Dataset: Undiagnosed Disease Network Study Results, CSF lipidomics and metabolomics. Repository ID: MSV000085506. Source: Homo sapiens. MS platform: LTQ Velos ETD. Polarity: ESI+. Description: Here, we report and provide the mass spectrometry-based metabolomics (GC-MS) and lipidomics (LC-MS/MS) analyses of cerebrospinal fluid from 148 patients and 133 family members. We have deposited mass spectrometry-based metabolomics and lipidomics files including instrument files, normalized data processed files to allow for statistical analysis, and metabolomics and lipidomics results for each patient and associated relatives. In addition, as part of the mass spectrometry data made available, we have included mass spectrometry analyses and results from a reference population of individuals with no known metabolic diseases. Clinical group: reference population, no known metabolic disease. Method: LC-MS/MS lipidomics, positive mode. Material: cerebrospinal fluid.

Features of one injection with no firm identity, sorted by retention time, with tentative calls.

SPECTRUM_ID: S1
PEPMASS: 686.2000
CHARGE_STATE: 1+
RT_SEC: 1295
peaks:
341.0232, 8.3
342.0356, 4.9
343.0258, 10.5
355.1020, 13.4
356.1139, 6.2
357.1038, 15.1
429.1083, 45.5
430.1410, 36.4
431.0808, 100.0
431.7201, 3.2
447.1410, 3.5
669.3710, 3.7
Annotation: Likely siloxane background ion. This scan alone may not settle the call.

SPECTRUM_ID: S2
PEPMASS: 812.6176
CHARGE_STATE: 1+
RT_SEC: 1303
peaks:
184.0281, 100.0 C8H9O3P+•
629.6078, 4.0 C39H81O5+ (loss of C7H6NO3P)
752.6197, 19.3
753.6088, 32.4
Annotation: Ion formula probably C46H87NO8P+.

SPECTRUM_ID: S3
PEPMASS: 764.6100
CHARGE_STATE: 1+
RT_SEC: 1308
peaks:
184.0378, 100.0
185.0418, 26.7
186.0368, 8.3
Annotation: Tentatively the lipid PC 34:0 (C42H84NO8P, [M+H]+). What was isolated is the M+2 isotope of that ion.
